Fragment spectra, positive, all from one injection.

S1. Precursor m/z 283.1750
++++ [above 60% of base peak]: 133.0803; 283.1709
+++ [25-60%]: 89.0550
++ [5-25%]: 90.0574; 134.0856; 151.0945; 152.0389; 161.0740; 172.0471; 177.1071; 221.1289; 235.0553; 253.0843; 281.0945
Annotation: Ion formula probably C12H27O7+. Retention time: 2.2 min.

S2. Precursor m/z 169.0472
++++ [above 60% of base peak]: 169.0471 [C6H10NaO4+ (precursor)]
+++ [25-60%]: 141.0521 [C5H10NaO3+]
++ [5-25%]: 109.0228; 109.0616; 125.0546
+ [below 5%]: 93.0281; 108.0126; 111.0389; 123.0281; 126.0298; 142.0563; 146.0568; 151.0726; 154.0220
Annotation: Ion formula probably C6H10NaO4+. A better scan would help confirm this. Estimated probability 0.76. Retention time: 2.2 min.

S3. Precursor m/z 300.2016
++++ [above 60% of base peak]: 283.1735 [C12H27O7+]
+++ [25-60%]: 89.0537; 137.0581 [C8H9O2+]
++ [5-25%]: 133.0816; 151.0336; 177.1026; 195.1173; 209.0769; 227.0918; 230.0087; 259.0293; 267.1237; 283.1387; 284.1843
Annotation: Ion formula probably C12H30NO7+. This ion alone may not settle the call. Estimated probability 0.77. Retention time: 2.2 min.

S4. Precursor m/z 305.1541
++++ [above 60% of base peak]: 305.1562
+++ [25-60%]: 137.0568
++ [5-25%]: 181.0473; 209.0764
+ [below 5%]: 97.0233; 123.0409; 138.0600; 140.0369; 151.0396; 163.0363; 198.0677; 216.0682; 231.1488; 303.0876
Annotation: Ion C12H26NaO7+, likely [M+Na]+ of C12H26O7; structure open. This ion alone may not settle the call. Estimated probability 0.78. Retention time: 2.2 min.

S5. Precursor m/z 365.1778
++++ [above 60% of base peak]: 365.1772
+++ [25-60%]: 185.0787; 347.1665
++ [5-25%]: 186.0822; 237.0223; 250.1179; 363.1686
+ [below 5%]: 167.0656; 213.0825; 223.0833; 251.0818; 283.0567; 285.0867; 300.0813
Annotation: Candidate ion formulas, none certain: C15H26N4NaO5+ (62% of fragment height). Precursor loses H2O to 347.1665. Retention time: 2.2 min.

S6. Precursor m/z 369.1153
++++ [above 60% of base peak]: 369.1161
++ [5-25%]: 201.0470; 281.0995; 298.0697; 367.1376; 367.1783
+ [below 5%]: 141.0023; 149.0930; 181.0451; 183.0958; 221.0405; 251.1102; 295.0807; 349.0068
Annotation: Ion formula probably C15H22NaO9+. This ion alone may not settle the call. Retention time: 2.2 min.

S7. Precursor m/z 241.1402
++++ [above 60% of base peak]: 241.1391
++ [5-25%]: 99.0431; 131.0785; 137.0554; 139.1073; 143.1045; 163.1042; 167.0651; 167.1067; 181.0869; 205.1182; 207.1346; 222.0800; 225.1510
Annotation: Precursor loses 2 H2O to 205.1182. Retention time: 2.2 min.

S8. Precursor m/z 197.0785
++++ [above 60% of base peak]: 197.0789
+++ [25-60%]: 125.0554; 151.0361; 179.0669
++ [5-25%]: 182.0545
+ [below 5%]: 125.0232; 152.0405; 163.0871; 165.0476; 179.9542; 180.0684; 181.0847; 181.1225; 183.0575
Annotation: The ion is C10H13O4+. A better scan would help confirm this. Retention time: 2.3 min.

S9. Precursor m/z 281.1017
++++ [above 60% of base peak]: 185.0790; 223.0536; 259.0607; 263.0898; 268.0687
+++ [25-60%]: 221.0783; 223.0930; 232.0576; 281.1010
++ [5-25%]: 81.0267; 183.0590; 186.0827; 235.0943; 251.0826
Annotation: Ion formula probably C14H17O6+. Possibly formed in the source. Some main peaks are unassigned, so the spectrum may be mixed. Retention time: 2.3 min.

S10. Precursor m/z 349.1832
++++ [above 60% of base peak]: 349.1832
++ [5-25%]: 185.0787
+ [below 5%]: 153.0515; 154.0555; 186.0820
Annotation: Likely heptaethylene glycol, OCCOCCOCCOCCOCCOCCOCCO (C14H30O8, [M+Na]+). Likely class: Organooxygen compounds. This ion alone may not settle the call. Estimated probability 0.86. Retention time: 2.3 min.

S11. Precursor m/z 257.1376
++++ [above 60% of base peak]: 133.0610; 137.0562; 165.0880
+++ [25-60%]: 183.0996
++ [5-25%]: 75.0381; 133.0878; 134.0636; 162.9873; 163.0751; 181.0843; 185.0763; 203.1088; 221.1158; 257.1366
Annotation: Ion formula probably C13H21O5+. A better scan would help confirm this. Some main peaks are unassigned, so the spectrum may be mixed. Retention time: 2.3 min.

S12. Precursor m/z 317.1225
++++ [above 60% of base peak]: 149.0554
+++ [25-60%]: 194.0549; 197.0786 [C10H13O4+]; 209.0792 [C11H13O4+]; 227.0896 [C11H15O5+]; 281.1003 [C14H17O6+]
++ [5-25%]: 150.0598; 167.0639; 185.0770; 195.0640 [C10H11O4+]; 210.0819; 235.0945 [C13H15O4+]; 251.0884 [C13H15O5+]; 263.0905 [C14H15O5+]
Annotation: Ion C14H21O8+, likely [M+H]+ of C14H20O8; structure open. Estimated probability 0.88. Retention time: 2.3 min.

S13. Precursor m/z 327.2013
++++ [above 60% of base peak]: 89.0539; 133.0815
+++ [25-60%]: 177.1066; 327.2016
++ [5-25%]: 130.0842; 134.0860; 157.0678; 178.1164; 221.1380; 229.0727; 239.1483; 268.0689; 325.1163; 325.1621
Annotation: Ion formula probably C14H31O8+. A better scan would help confirm this. Some main peaks are unassigned, so the spectrum may be mixed. Retention time: 2.3 min.

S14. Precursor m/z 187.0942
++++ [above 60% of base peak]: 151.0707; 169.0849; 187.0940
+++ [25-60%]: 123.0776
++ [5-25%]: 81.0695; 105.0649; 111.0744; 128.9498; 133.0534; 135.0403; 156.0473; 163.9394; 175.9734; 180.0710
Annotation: The ion is C9H15O4+. A better scan would help confirm this. Retention time: 2.3 min.

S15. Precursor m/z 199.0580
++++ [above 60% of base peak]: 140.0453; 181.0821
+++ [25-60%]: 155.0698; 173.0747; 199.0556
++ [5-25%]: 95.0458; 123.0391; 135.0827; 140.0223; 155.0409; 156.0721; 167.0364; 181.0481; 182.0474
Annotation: The ion is C9H11O5+. Some main peaks are unassigned, so the spectrum may be mixed. Retention time: 2.3 min.

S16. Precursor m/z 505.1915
++++ [above 60% of base peak]: 145.0469; 163.0580 [C6H11O5+]; 181.0841 [C10H13O3+]; 199.0954 [C10H15O4+]; 289.1073; 307.1151 [C16H19O6+]
+++ [25-60%]: 127.0336; 223.0963 [C12H15O4+]; 251.1260 [C14H19O4+]; 265.1043 [C14H17O5+]
++ [5-25%]: 209.0791 [C11H13O4+]; 247.0939 [C14H15O4+]; 261.1112 [C15H17O4+]; 325.1279 [C16H21O7+]
Annotation: Ion C22H33O13+, likely [M+H]+ of C22H32O13; structure open. Estimated probability 0.79. Retention time: 2.3 min.

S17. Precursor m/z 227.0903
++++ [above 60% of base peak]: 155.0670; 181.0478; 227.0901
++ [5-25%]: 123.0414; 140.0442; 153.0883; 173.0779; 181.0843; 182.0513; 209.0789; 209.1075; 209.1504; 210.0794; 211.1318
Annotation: The ion is C11H15O5+. A better scan would help confirm this. Retention time: 2.4 min.

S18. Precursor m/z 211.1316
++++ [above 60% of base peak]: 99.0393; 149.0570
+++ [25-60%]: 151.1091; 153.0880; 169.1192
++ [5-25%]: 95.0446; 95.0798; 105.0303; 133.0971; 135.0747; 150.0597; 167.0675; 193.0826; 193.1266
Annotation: Precursor loses C2H2O to 169.1192, C2H4O2 to 151.1091. Retention time: 2.4 min.

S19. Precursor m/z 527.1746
++++ [above 60% of base peak]: 527.1756 [C22H32NaO13+ (precursor)]
++ [5-25%]: 251.1249; 253.1304; 281.1316; 283.1517; 329.0851; 465.1800
+ [below 5%]: 252.1272; 269.1334; 285.0977 [C13H17O7+]; 297.1284 [C13H22NaO6+]; 311.1490 [C16H23O6+]; 313.1624; 358.1206
Annotation: Ion C22H32NaO13+, likely [M+Na]+ of C22H32O13; structure open. This ion alone may not settle the call. Estimated probability 0.75. Retention time: 2.4 min.

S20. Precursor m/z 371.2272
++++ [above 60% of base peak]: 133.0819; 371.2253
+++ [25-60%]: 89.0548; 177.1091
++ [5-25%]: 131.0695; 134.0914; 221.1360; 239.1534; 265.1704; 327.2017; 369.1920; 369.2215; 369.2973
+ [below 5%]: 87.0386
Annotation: The ion is C16H35O9+. A better scan would help confirm this. Some main peaks are unassigned, so the spectrum may be mixed. Retention time: 2.4 min.

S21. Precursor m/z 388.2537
++++ [above 60% of base peak]: 207.1359 [C13H19O2+]; 371.2251 [C16H35O9+]
+++ [25-60%]: 89.0530; 133.0814; 149.0951 [C10H13O+]; 177.1112 [C8H17O4+]; 372.2279
++ [5-25%]: 95.0802; 123.0748; 161.1292; 189.1262 [C13H17O+]; 208.1411; 225.1519; 388.2593
Annotation: Ion formula probably C16H38NO9+. This ion alone may not settle the call. Estimated probability 0.81. Retention time: 2.4 min.

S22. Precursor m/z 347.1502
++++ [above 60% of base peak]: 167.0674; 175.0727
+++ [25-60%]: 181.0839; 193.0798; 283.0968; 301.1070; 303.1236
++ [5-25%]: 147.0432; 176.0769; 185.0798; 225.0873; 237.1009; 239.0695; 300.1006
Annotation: The ion is C19H23O6+. A better scan would help confirm this. Some main peaks are unassigned, so the spectrum may be mixed. Retention time: 2.4 min.

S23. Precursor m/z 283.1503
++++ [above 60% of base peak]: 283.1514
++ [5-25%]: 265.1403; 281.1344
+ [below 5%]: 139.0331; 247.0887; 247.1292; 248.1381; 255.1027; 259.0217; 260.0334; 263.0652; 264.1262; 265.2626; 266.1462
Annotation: Ion formula probably C13H24NaO5+. A better scan would help confirm this. Retention time: 2.4 min.

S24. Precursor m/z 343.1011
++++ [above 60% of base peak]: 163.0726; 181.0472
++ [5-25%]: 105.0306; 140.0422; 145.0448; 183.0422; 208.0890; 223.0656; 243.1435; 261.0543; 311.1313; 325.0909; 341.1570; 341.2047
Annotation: The ion is C15H19O9+. A better scan would help confirm this. Some main peaks are unassigned, so the spectrum may be mixed. Retention time: 2.4 min.

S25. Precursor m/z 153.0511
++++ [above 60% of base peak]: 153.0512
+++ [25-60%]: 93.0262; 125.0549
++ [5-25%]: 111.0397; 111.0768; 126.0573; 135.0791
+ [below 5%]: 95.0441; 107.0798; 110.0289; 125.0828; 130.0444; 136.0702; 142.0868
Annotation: Ion formula probably C6H10NaO3+. A better scan would help confirm this. Retention time: 2.4 min.

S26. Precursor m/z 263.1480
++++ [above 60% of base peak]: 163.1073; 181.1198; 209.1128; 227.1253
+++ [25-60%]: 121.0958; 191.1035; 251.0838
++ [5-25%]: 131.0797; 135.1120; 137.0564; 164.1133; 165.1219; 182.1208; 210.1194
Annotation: Ion formula probably C12H23O6+. A better scan would help confirm this. Some main peaks are unassigned, so the spectrum may be mixed. Retention time: 2.4 min.

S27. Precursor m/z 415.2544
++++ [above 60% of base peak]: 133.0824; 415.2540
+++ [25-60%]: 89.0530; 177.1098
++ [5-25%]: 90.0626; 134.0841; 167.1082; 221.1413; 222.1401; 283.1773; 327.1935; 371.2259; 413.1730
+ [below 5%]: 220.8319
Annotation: Ion formula probably C18H39O10+. Some main peaks are unassigned, so the spectrum may be mixed. Retention time: 2.4 min.

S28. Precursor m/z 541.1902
++++ [above 60% of base peak]: 541.1892 [C23H34NaO13+ (precursor)]
+++ [25-60%]: 283.1520
++ [5-25%]: 281.1360; 347.1518 [C12H27O11+]; 539.1784
+ [below 5%]: 181.0474; 234.0845; 271.0371; 282.1339; 284.1550; 337.1114; 348.1517; 397.1533; 481.1678
Annotation: Ion C23H34NaO13+, likely [M+Na]+ of C23H34O13; structure open. Likely class: Saccharolipids. This ion alone may not settle the call. Estimated probability 0.87. Retention time: 2.5 min.

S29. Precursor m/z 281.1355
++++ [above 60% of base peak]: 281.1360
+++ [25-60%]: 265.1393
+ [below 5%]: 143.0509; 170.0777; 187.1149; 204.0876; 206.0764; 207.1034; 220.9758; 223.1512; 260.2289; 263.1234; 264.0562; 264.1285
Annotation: Ion formula probably C15H21O5+. A better scan would help confirm this. Retention time: 2.5 min.

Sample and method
Species: Homo sapiens
Acquired on: maXis
Clinical group: healthy
Material: skin
Project: DrugMetabolism
Accession: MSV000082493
